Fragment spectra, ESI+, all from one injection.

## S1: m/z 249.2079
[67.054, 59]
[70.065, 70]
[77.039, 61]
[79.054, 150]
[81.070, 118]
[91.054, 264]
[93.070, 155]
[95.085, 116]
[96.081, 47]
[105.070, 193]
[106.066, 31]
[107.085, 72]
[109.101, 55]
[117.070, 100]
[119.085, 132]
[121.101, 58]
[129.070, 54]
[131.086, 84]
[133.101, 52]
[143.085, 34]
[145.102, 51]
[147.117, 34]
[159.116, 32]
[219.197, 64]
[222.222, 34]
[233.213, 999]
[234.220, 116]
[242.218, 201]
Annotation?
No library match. No confident formula. Low-mass fragments fit 70.065 C4H8N+. RT 7.8 min.

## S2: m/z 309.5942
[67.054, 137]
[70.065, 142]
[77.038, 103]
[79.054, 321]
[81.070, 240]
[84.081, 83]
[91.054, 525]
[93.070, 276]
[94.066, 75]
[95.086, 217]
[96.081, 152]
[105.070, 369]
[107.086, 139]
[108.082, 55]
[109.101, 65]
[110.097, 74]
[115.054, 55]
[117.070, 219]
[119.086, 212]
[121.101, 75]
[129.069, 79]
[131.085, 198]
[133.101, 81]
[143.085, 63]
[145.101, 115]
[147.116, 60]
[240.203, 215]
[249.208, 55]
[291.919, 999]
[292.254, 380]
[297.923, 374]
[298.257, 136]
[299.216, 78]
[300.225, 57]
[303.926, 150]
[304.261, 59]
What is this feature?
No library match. No confident formula. Low-mass fragments fit 109.101 C8H13+, 108.082 C7H10N+, 107.086 C8H11+, 105.070 C8H9+, 96.081 C6H10N+, 95.086 C7H11+, 94.066 C6H8N+, 93.070 C7H9+, 91.054 C7H7+, 84.081 C5H10N+, 81.070 C6H9+, 79.054 C6H7+, 77.038 C6H5+, 70.065 C4H8N+, 67.054 C5H7+. Commonly read as 91.054 (benzyl or tropylium), though other structures fit. RT 8.6 min.

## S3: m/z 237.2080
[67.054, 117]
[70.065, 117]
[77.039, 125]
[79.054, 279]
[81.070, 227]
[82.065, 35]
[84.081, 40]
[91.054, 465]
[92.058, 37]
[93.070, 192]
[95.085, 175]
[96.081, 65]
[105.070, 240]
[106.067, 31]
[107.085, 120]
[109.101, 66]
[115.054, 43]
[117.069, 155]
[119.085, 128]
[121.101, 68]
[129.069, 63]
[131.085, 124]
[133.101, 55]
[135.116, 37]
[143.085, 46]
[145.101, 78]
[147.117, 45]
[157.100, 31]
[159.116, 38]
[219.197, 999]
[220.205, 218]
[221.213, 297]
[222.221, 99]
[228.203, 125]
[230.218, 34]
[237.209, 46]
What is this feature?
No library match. No confident formula. Losses from the precursor: H2O to 219.197. Low-mass fragments fit 96.081 C6H10N+, 70.065 C4H8N+. RT 7.9 min.

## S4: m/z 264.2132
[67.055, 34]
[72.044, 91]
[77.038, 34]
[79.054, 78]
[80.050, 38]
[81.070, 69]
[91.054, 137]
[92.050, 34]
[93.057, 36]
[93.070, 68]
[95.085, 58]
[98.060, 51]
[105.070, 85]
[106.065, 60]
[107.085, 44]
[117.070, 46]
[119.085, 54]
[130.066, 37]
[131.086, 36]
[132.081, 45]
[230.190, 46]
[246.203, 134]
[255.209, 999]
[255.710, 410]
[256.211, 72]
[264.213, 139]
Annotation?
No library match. No confident formula. Losses from the precursor: H2O to 246.203. RT 8.3 min.

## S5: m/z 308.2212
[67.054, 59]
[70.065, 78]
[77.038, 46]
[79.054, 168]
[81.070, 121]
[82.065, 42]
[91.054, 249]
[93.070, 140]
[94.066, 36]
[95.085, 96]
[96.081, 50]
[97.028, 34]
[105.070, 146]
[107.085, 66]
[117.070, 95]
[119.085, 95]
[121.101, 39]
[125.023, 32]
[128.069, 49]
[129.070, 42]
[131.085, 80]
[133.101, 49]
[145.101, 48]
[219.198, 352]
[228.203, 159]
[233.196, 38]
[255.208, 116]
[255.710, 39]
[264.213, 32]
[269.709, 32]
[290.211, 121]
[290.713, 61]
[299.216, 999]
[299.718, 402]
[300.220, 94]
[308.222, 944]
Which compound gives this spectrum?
Likely formula C18H29NO3 ([M+H]+, ion C18H30NO3+). RT 8.2 min.

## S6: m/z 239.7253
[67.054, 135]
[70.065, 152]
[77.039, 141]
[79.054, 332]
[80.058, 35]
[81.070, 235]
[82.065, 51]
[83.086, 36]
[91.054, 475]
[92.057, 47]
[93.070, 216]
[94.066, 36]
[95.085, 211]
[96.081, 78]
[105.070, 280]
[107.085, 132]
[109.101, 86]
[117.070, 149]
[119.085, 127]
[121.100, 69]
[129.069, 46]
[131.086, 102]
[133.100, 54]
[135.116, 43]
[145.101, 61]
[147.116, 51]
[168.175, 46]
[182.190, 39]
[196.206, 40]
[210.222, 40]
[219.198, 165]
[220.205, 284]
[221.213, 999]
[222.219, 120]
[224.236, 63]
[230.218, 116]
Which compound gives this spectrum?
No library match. No confident formula. RT 7.8 min.

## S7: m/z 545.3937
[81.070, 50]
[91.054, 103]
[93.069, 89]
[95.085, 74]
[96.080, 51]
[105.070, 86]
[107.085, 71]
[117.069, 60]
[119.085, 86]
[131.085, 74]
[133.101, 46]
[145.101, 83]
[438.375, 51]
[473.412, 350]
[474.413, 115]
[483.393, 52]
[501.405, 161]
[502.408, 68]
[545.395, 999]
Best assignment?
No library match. No confident formula. Losses from the precursor: CO2 to 501.405. Low-mass fragments fit 145.101 C11H13+, 133.101 C10H13+, 131.085 C10H11+, 119.085 C9H11+, 117.069 C9H9+, 107.085 C8H11+, 105.070 C8H9+, 96.080 C6H10N+, 93.069 C7H9+, 91.054 C7H7+, 81.070 C6H9+. Commonly read as 91.054 (benzyl or tropylium), though other structures fit. RT 8.6 min.

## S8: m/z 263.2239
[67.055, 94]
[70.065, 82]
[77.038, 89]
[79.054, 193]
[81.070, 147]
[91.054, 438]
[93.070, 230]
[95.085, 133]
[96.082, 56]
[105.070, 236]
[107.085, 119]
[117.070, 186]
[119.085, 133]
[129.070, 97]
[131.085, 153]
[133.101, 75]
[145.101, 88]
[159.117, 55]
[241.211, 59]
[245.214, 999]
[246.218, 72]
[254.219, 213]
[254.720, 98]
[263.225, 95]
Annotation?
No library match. No confident formula. Losses from the precursor: H2O to 245.214. Low-mass fragments fit 96.082 C6H10N+, 70.065 C4H8N+. RT 7.8 min.

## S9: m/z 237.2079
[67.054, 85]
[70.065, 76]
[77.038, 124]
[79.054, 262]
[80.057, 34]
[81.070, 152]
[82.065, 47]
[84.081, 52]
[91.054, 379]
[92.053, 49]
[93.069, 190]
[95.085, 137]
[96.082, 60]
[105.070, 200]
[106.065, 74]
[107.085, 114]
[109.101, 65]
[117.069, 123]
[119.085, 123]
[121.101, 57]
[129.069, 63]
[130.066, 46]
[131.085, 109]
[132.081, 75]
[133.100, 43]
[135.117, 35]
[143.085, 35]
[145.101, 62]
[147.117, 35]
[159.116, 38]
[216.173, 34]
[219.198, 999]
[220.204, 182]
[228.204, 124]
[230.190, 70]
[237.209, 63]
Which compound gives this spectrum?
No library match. No confident formula. Losses from the precursor: H2O to 219.198. Low-mass fragments fit 106.065 C7H8N+, 96.082 C6H10N+, 84.081 C5H10N+, 70.065 C4H8N+. RT 8.4 min.

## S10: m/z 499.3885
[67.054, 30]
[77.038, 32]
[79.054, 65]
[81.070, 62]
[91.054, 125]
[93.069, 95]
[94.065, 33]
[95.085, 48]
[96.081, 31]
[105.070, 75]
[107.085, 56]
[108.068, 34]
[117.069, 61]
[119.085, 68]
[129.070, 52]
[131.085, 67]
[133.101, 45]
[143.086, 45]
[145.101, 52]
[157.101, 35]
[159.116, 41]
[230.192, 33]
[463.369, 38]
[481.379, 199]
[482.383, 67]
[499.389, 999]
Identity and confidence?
Likely formula C31H50N2O3 ([M+H]+, ion C31H51N2O3+). RT 8.5 min.
Annotated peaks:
499.389 C31H51N2O3+ precursor
481.379 C31H49N2O2+ loss of H2O
463.369 C31H47N2O+ loss of 2 H2O
230.192 C16H24N+
159.116 C12H15+
157.101 C12H13+
145.101 C11H13+
143.086 C11H11+
133.101 C10H13+
131.085 C10H11+
129.070 C10H9+
119.085 C9H11+
117.069 C9H9+
107.085 C8H11+
105.070 C8H9+
96.081 C6H10N+
95.085 C7H11+
94.065 C6H8N+
93.069 C7H9+
91.054 C7H7+
81.070 C6H9+
79.054 C6H7+
77.038 C6H5+
67.054 C5H7+

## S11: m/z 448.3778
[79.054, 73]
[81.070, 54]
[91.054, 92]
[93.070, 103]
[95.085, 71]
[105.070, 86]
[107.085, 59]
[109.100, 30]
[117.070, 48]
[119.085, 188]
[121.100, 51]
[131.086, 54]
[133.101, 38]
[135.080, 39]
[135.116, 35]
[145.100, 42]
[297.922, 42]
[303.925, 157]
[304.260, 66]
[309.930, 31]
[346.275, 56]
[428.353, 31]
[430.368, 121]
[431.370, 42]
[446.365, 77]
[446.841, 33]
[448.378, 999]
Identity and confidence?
Likely formula C28H49NO3 ([M+H]+, ion C28H50NO3+). RT 8.6 min.
Annotated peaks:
448.378 C28H50NO3+ precursor
430.368 C28H48NO2+ loss of H2O
346.275 C22H36NO2+
145.100 C11H13+
135.116 C10H15+
135.080 C9H11O+
133.101 C10H13+
131.086 C10H11+
121.100 C9H13+
119.085 C9H11+
117.070 C9H9+
109.100 C8H13+
107.085 C8H11+
105.070 C8H9+
95.085 C7H11+
93.070 C7H9+
91.054 C7H7+
81.070 C6H9+
79.054 C6H7+

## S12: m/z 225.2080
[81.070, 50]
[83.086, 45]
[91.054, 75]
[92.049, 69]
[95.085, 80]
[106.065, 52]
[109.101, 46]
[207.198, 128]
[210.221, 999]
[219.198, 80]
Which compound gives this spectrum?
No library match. No confident formula. Losses from the precursor: H2O to 207.198. RT 7.9 min.

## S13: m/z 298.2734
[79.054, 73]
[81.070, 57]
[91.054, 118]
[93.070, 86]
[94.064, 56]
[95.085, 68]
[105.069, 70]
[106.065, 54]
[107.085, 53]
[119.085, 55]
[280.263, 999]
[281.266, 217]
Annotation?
Tentatively the lipid SPB 18:2;O2 (C18H35NO2, [M+H]+). RT 8.4 min.
Annotated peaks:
280.263 C18H34NO+ loss of H2O
119.085 C9H11+
107.085 C8H11+
106.065 C7H8N+
105.069 C8H9+
95.085 C7H11+
94.064 C6H8N+
93.070 C7H9+
91.054 C7H7+
81.070 C6H9+
79.054 C6H7+

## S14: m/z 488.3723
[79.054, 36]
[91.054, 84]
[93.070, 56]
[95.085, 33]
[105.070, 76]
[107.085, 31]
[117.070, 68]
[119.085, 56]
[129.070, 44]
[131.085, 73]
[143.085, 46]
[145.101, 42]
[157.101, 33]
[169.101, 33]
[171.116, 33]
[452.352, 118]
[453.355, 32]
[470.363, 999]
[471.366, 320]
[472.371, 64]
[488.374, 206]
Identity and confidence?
Likely formula C30H49NO4 ([M+H]+, ion C30H50NO4+). RT 7.9 min.
Annotated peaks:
488.374 C30H50NO4+ precursor
470.363 C30H48NO3+ loss of H2O
452.352 C30H46NO2+ loss of 2 H2O
145.101 C11H13+
143.085 C11H11+
131.085 C10H11+
129.070 C10H9+
119.085 C9H11+
117.070 C9H9+
105.070 C8H9+
93.070 C7H9+
91.054 C7H7+

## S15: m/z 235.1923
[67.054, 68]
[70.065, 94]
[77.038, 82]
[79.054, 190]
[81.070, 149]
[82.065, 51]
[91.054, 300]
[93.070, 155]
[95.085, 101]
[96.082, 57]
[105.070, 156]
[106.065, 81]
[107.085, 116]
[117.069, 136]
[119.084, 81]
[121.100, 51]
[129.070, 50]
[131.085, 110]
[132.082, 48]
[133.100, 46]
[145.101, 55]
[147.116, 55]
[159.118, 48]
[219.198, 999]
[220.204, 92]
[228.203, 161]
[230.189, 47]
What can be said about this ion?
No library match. No confident formula. Low-mass fragments fit 106.065 C7H8N+, 96.082 C6H10N+, 82.065 C5H8N+, 70.065 C4H8N+. RT 8.5 min.

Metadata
Species: Leucetta (sponge)
Material: frozen sponge tissue
Method: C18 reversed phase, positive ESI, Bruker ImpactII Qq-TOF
Setting: Solomon Islands
Extract: dichloromethane-methanol (1:1)
Title: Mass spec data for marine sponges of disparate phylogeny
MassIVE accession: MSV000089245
